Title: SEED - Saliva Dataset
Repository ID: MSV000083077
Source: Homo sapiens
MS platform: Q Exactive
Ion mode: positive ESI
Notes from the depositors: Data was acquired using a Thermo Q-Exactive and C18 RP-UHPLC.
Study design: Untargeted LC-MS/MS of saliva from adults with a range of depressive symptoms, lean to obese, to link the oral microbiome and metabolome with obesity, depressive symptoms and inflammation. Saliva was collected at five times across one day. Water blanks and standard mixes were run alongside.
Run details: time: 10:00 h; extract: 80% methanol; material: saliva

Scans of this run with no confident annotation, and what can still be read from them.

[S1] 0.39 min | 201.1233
s (> 20 %) | 102.0913 [C5H12NO+ (C4H5NO2 lost)] 201.1232 [C9H17N2O3+ precursor]
m (5–20 %) | 62.0603 [C2H8NO+] 70.0655 [C4H8N+] 72.0810 [C4H10N+] 83.0493 [C5H7O+] 100.0757 [C5H10NO+] 101.0598 [C5H9O2+] 109.0760 [C6H9N2+ (C3H8O3 lost)] 123.0916 [C7H11N2+ (C2H6O3 lost)] 144.1016 [C7H14NO2+ (C2H3NO lost)] 151.0625 [C8H9NO2+•] 166.0860 [C9H12NO2+ (H2O + NH3 lost)] 178.9693 182.1168 183.1122 [C9H15N2O2+ (H2O lost)] 184.0975 [C9H14NO3+ (NH3 lost)] 186.1000
-> [M+NH4]+ of C9H13NO3; best candidate, uncertain: Ginkgotoxin, COCc1c(CO)cnc(C)c1O.
Structure candidates for C9H13NO3 [M+NH4]+, most likely first: Ginkgotoxin, COCc1c(CO)cnc(C)c1O, p=0.63; COc1c(C)ncc(CO)c1CO, p=0.04; none of these, p=0.33

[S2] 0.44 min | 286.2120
s (> 20 %) | 70.0654 [C4H8N+] 99.0917 [C5H11N2+] 100.0755 [C5H10NO+] 118.0861 [C5H12NO2+] 188.1282 [C9H18NO3+ (C5H10N2 lost)] 286.2116 [C14H28N3O3+ precursor]
m (5–20 %) | 71.0494 [C4H7O+] 72.0811 [C4H10N+] 84.0810 [C5H10N+] 101.0597 [C5H9O2+] 171.1488 [C9H19N2O+] 189.0072 207.0182
w (≤ 5 %) | 55.0549 110.0713 [C5H8N3+] 137.1075 [C8H13N2+] 142.0862 [C7H12NO2+] 269.1495
-> Tentative composition C14H28N3O3+.

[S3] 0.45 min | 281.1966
s (> 20 %) | 72.0811 [C4H10N+] 86.0966 [C5H12N+] 101.0597 [C5H9O2+] 210.1236 [C10H16N3O2+ (C4H9N lost)] 211.1084 281.1968 [C14H25N4O2+ precursor]
m (5–20 %) | 55.0546 [C4H7+] 84.0809 [C5H10N+] 110.0711 [C5H8N3+] 120.0809 [C8H10N+] 181.0962 [C9H13N2O2+] 193.0964 [C10H13N2O2+ (C4H12N2 lost)] 195.1124 [C10H15N2O2+ (C4H10N2 lost)] 197.1284 [C10H17N2O2+ (C4H8N2 lost)] 265.1549
w (≤ 5 %) | 70.0652 [C4H8N+] 108.0442 [C6H6NO+] 163.0863 [C9H11N2O+]
-> Tentative composition C14H25N4O2+. This ion alone may not settle the call.

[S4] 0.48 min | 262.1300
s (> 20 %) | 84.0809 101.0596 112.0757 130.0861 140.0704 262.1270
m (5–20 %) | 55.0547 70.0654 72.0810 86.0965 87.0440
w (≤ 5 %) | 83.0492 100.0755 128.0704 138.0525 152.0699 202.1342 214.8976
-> Fragments with one fitting formula: 140.0704 C7H10NO2+, 130.0861 C6H12NO2+, 112.0757 C6H10NO+, 101.0596 C5H9O2+, 87.0440 C4H7O2+, 86.0965 C5H12N+, 84.0809 C5H10N+, 72.0810 C4H10N+, 70.0654 C4H8N+, 55.0547 C4H7+. No formula scored well. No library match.

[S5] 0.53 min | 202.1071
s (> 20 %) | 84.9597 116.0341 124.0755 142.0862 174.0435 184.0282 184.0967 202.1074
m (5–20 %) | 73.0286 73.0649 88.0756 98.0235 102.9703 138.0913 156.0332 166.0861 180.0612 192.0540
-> The ion is C9H16NO4+.

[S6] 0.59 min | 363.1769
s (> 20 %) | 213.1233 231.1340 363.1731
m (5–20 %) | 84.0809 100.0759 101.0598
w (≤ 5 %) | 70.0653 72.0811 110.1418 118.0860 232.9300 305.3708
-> Neutral losses: C5H8O4 to 231.1340. Fragments with one fitting formula: 101.0598 C5H9O2+, 100.0759 C5H10NO+, 84.0809 C5H10N+. Formula candidates: C15H27N2O8+ (83% of fragment height). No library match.

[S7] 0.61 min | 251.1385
s (> 20 %) | 221.1293 [C12H17N2O2+ (CH2O lost)] 251.1388 [C13H19N2O3+ precursor]
m (5–20 %) | 68.9052 72.0811 [C4H10N+] 84.0449 [C4H6NO+] 84.0809 [C5H10N+] 84.9596 86.0966 [C5H12N+] 95.8912 98.8580 114.8600 164.0708 [C9H10NO2+ (C4H9NO lost)] 194.0815 [C10H12NO3+ (C3H7N lost)] 232.9263 234.1135
-> Tentative composition C13H19N2O3+.

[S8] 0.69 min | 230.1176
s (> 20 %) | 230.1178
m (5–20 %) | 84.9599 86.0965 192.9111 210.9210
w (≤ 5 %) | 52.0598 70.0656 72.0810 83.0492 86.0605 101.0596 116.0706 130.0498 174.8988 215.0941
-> Tentative composition C14H16NO2+. The call may need more than this one scan.

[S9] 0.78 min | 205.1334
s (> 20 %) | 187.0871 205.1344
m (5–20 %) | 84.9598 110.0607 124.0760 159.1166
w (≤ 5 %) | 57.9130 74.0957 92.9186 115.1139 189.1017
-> Tentative composition C12H17N2O+. This ion alone may not settle the call.

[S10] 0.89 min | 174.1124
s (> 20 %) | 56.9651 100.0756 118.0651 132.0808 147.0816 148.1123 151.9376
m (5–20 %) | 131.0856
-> Ion C8H16NO3+, likely [M+H]+ of C8H15NO3; structure open.

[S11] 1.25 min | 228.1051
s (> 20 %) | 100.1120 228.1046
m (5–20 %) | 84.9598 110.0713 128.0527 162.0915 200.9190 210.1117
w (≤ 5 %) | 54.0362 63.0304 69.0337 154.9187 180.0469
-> Fragments with one fitting formula: 100.1120 C6H14N+, 69.0337 C4H5O+. No formula scored well. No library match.

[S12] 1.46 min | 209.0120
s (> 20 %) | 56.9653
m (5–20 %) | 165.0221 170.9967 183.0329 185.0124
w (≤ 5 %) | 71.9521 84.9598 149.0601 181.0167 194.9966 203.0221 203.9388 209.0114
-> Probably not a sample metabolite as such: calcium adduct ion, CaC8H9O4+.

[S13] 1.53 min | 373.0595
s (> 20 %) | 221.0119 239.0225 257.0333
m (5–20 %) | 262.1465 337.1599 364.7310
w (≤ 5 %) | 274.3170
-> Formula candidates: C15H19O7P2+ (72% of fragment height). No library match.

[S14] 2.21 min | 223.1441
s (> 20 %) | 101.0596 [C5H9O2+] 223.1439 [C12H19N2O2+ precursor]
m (5–20 %) | 59.0496 [C3H7O+] 84.9597 103.0754 [C5H11O2+] 106.0653 [C7H8N+] 199.9966
w (≤ 5 %) | 60.9102 72.0808 [C4H10N+] 74.0753 89.0601 176.9792 177.1020 [C10H13N2O+ (C2H6O lost)] 177.1274
-> Tentative composition C12H19N2O2+.

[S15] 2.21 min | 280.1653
s (> 20 %) | 262.1541 [C14H20N3O2+ (H2O lost)] 280.1656 [C14H22N3O3+ precursor]
m (5–20 %) | 175.1099 [C10H13N3+•]
w (≤ 5 %) | 117.9962 224.8329
-> Ion C14H22N3O3+, likely [M+H]+ of C14H21N3O3; structure open.

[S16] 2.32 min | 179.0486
s (> 20 %) | 76.0217 [C2H6NS+] 80.0496 [C5H6N+ (H5NO3S lost)] 116.0163 [C4H6NOS+ (CH5NO2 lost)] 119.0491 174.9847
m (5–20 %) | 55.0548 [C4H7+] 91.0542 101.0598 [C5H9O2+ (H2N2OS lost)] 109.0648 133.0646 133.1009 137.0961 144.0114 [C5H6NO2S+ (H2O + NH3 lost)] 147.0437 161.0712 161.1072 162.0221 [C5H8NO3S+ (NH3 lost)] 162.1275
-> Likely Cys-gly, NC(CS)C(=O)NCC(=O)O or a close isomer (C5H10N2O3S, [M+H]+). Class: Carboxylic acids and derivatives.
Structure candidates for C5H10N2O3S [M+H]+, most likely first: Cys-gly, NC(CS)C(=O)NCC(=O)O, p=0.81; none of these, p=0.19

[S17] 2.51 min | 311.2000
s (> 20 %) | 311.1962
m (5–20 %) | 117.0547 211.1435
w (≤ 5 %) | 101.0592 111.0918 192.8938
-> Fragments with one fitting formula: 111.0918 C6H11N2+. No formula scored well. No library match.

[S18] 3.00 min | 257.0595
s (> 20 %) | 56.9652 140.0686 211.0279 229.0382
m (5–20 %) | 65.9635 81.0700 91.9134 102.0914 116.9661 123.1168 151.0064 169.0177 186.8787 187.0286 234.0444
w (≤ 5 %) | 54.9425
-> Fragments with one fitting formula: 81.0700 C6H9+. No formula scored well. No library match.

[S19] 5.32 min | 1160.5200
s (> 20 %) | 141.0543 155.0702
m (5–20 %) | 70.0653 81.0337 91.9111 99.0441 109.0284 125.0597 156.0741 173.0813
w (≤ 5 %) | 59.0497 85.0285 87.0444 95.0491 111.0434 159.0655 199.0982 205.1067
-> Fragments with one fitting formula: 155.0702 C8H11O3+, 141.0543 C7H9O3+, 125.0597 C7H9O2+, 109.0284 C6H5O2+, 99.0441 C5H7O2+, 81.0337 C5H5O+, 70.0653 C4H8N+. No formula scored well. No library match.

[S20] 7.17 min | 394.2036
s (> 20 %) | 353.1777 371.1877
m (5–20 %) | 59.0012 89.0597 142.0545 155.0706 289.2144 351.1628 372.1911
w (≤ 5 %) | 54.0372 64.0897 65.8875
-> Fragments with one fitting formula: 155.0706 C8H11O3+, 89.0597 C4H9O2+. No formula scored well. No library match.

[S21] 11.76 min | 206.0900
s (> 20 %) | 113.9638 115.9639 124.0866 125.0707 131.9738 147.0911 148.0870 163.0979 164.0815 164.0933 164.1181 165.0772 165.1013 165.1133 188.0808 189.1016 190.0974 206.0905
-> Tentative composition C8H13N3NaO2+. This ion alone may not settle the call.
